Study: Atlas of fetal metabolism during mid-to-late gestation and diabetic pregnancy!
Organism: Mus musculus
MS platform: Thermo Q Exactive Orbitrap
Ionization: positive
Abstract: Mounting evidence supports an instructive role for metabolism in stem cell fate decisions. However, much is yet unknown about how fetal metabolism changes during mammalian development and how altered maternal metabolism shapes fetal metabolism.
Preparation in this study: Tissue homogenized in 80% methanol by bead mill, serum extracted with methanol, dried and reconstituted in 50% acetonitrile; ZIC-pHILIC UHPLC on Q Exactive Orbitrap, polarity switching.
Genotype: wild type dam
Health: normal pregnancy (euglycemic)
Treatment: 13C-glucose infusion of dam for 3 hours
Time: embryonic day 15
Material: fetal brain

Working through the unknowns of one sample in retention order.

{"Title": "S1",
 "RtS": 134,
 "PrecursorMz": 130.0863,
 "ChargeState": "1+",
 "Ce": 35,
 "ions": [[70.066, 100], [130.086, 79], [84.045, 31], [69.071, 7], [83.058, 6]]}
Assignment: C6H12NO2+; most likely C6H11NO2 as [M+H]+. No structure assigned.
Annotated peaks: m/z 130.086 precursor; m/z 84.045 C4H6NO+ (loss of C2H6O); m/z 70.066 C4H8N+ (loss of C2H4O2); m/z 69.071 C5H9+ (loss of CH3NO2)

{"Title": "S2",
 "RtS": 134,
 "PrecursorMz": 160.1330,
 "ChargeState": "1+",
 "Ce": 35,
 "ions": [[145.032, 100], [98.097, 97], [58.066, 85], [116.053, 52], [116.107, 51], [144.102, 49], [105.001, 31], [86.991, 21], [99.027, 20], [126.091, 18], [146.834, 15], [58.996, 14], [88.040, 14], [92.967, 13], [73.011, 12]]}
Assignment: Ion formula C8H18NO2+; adduct and structure open.
Annotated peaks: m/z 144.102 C7H14NO2+ (loss of CH4); m/z 126.091 C7H12NO+ (loss of CH6O); m/z 116.107 C6H14NO+ (loss of C2H4O); m/z 98.097 C6H12N+ (loss of C2H6O2); m/z 88.040 C3H6NO2+ (loss of C5H12); m/z 58.066 C3H8N+

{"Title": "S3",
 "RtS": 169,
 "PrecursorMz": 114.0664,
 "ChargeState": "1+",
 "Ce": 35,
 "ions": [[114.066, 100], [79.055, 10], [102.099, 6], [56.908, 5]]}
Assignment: Ion formula C4H8N3O+; adduct and structure open. This scan alone may not settle the call. The spectrum may be mixed.

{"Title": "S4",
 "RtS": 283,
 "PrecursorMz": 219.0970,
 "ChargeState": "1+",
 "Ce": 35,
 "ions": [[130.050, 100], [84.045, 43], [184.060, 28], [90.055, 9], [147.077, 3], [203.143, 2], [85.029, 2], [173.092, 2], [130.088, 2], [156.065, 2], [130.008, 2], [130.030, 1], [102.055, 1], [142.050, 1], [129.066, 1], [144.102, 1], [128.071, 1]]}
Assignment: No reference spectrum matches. Formula: undetermined. Losses from the precursor: H2O + NH3 to 184.060. Fragments with one fitting formula: 130.050 C5H8NO3+, 90.055 C3H8NO2+, 84.045 C4H6NO+. Often a marker: 84.045 (glutamate or glutamine fragment); isomers are possible.

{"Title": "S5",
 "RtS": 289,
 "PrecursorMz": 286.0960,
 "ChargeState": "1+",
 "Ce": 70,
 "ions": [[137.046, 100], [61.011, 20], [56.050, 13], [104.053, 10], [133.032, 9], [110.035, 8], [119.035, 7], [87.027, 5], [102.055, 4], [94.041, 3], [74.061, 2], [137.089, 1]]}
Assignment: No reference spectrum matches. Formula: undetermined. Fragments with one fitting formula: 56.050 C3H6N+.

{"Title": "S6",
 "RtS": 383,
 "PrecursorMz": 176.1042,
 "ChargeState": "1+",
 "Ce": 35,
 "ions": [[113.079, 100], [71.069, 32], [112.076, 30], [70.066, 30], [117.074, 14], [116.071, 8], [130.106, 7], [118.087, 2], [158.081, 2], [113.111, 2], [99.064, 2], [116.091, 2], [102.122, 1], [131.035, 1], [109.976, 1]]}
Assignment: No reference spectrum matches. Formula: undetermined. Fragments with one fitting formula: 116.071 C5H10NO2+, 112.076 C6H10NO+, 70.066 C4H8N+. Often a marker: 70.066 (proline immonium); isomers are possible. The spectrum may be mixed.

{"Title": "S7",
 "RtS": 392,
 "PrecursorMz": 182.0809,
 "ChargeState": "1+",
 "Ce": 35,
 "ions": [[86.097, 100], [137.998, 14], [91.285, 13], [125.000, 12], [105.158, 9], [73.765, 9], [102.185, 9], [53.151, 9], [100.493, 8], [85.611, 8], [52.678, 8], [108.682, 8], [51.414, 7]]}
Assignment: Ion formula C9H12NO3+; adduct and structure open. This scan alone may not settle the call.

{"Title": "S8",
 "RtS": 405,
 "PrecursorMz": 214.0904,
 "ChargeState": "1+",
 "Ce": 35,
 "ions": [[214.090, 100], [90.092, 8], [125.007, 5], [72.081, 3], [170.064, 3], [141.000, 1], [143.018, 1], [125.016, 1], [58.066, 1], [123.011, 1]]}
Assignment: Best ion formula, uncertain: C7H18NO4S+. The selected precursor is its M+2 isotope peak.

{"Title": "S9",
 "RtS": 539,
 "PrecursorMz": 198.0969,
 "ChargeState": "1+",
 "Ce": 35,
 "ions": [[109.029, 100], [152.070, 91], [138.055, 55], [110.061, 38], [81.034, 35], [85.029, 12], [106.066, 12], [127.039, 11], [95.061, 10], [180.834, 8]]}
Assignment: [M+NH4]+ of C6H12O6; probably myo-Inositol, OC1C(O)C(O)C(O)C(O)C1O or a near isomer.

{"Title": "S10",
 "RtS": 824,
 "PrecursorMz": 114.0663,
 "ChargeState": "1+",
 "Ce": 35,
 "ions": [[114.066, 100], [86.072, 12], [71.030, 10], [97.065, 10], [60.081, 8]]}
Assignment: Best ion formula, uncertain: C4H8N3O+.

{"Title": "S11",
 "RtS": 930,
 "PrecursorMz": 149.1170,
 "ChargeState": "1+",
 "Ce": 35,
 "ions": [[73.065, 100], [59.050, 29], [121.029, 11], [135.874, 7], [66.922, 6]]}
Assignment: Ion formula C7H17O3+; adduct and structure open. This scan alone may not settle the call.
Annotated peaks: m/z 73.065 C4H9O+ (loss of C3H8O2); m/z 59.050 C3H7O+ (loss of C4H10O2)

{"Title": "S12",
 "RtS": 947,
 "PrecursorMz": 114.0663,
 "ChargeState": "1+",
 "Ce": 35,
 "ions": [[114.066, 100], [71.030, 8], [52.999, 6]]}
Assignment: Best ion formula, uncertain: C4H8N3O+. This ion alone may not settle the call.

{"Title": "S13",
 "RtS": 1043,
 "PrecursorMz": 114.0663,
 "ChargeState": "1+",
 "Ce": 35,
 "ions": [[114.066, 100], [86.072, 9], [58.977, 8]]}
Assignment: C4H8N3O+; most likely C4H7N3O as [M+H]+. No structure assigned. This scan alone may not settle the call. The spectrum may be mixed.
Possible structures (probability): Creatinine, CN1CC(=O)NC1=N as [M+H]+, p=26%; Creatine, CN(CC(=O)O)C(=N)N as [M+H-H2O]+, p=11%; not listed, p=63%
Annotated peaks: m/z 114.066 precursor; m/z 86.072 C3H8N3+ (loss of CO)

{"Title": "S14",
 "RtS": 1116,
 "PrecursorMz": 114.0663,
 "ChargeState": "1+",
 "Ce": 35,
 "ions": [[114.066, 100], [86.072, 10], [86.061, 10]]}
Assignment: C4H8N3O+; most likely C4H7N3O as [M+H]+. No structure assigned.
Possible structures (probability): Creatinine, CN1CC(=O)NC1=N as [M+H]+, p=22%; Creatine, CN(CC(=O)O)C(=N)N as [M+H-H2O]+, p=5%; 2-amino-3-methylimidazol-4-ol, Cn1c(O)cnc1N as [M+H]+, p=3%; not listed, p=70%
Annotated peaks: m/z 114.066 precursor; m/z 86.072 C3H8N3+ (loss of CO)

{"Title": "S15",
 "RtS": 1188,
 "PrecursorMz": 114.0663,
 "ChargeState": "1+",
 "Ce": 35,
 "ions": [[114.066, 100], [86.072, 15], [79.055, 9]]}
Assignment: C4H8N3O+; most likely C4H7N3O as [M+H]+. No structure assigned.
Possible structures (probability): Creatinine, CN1CC(=O)NC1=N as [M+H]+, p=42%; Creatine, CN(CC(=O)O)C(=N)N as [M+H-H2O]+, p=6%; not listed, p=52%
Annotated peaks: m/z 114.066 precursor; m/z 86.072 C3H8N3+ (loss of CO)

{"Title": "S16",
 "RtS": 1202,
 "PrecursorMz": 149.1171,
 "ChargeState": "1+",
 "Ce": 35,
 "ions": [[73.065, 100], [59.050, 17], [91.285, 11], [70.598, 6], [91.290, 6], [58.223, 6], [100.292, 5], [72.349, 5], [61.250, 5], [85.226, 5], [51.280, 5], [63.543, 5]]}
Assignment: C7H17O3+; most likely C7H16O3 as [M+H]+. No structure assigned.
Possible structures for C7H16O3 [M+H]+ (probability): 1-(1-methoxypropan-2-yloxy)propan-2-ol, COCC(C)OCC(C)O, p=21%; 2-(2-methoxypropoxy)propan-1-ol, COC(C)COC(C)CO, p=3%; not listed, p=76%
Annotated peaks: m/z 73.065 C4H9O+ (loss of C3H8O2); m/z 59.050 C3H7O+ (loss of C4H10O2)

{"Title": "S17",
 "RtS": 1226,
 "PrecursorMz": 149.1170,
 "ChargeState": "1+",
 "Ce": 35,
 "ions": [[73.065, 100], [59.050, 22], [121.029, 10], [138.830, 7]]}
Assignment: Ion formula C7H17O3+; adduct and structure open. This scan alone may not settle the call.
Annotated peaks: m/z 73.065 C4H9O+ (loss of C3H8O2)

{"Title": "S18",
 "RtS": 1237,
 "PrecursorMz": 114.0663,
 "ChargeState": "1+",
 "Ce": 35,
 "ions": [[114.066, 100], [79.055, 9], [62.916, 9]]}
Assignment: Best ion formula, uncertain: C4H8N3O+. This scan alone may not settle the call. The spectrum may be mixed.

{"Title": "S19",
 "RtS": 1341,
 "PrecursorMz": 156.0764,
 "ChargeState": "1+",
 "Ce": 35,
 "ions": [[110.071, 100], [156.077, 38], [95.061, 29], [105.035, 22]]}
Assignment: C6H10N3O2+; most likely C6H9N3O2 as [M+H]+. No structure assigned. The spectrum may be mixed.
Possible structures for C6H9N3O2 [M+H]+ (probability): histidine, NC(Cc1c[nH]cn1)C(=O)O, p=35%; 3-Imidazolyl-alanine, NC(Cc1ncc[nH]1)C(=O)O, p=10%; 1-(2-aminoethyl)imidazole-2-carboxylic acid, NCCn1ccnc1C(=O)O, p=6%; Cc1ncc(N)n1CC(=O)O (in silico), p=3%; not listed, p=46%
Annotated peaks: m/z 156.077 precursor; m/z 110.071 C5H8N3+ (loss of CH2O2); m/z 95.061 C5H7N2+ (loss of CH3NO2)

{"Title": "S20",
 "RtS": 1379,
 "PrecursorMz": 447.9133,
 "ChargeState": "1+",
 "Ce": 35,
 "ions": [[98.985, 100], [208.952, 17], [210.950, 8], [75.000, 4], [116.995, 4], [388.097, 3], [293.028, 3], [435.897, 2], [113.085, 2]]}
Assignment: Reads as inorganic or metal-containing ion.

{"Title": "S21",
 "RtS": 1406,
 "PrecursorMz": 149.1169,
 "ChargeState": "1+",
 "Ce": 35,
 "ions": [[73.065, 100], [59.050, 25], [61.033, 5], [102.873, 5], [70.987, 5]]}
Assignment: C7H17O3+; most likely C7H16O3 as [M+H]+. No structure assigned. Class: Organooxygen compounds.
Possible structures for C7H16O3 [M+H]+ (probability): 1-(1-methoxypropan-2-yloxy)propan-2-ol, COCC(C)OCC(C)O, p=10%; not listed, p=90%
Annotated peaks: m/z 73.065 C4H9O+ (loss of C3H8O2); m/z 59.050 C3H7O+ (loss of C4H10O2)

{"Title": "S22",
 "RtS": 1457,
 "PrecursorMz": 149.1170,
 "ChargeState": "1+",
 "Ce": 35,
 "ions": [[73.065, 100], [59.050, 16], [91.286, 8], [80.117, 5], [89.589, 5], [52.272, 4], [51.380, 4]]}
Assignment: C7H17O3+; most likely C7H16O3 as [M+H]+. No structure assigned.
Possible structures for C7H16O3 [M+H]+ (probability): 1-(1-methoxypropan-2-yloxy)propan-2-ol, COCC(C)OCC(C)O, p=21%; 2-(2-methoxypropoxy)propan-1-ol, COC(C)COC(C)CO, p=3%; not listed, p=76%
Annotated peaks: m/z 73.065 C4H9O+ (loss of C3H8O2); m/z 59.050 C3H7O+ (loss of C4H10O2)

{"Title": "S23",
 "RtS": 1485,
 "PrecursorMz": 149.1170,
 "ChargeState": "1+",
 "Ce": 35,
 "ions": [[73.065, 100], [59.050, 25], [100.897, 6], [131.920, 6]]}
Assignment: C7H17O3+; most likely C7H16O3 as [M+H]+. No structure assigned.
Annotated peaks: m/z 73.065 C4H9O+ (loss of C3H8O2); m/z 59.050 C3H7O+ (loss of C4H10O2)

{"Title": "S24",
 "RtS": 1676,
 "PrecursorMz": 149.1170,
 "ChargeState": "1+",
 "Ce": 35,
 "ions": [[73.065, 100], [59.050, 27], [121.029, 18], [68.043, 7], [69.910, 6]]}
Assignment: Ion formula C7H17O3+; adduct and structure open. This scan alone may not settle the call.
Annotated peaks: m/z 73.065 C4H9O+ (loss of C3H8O2)
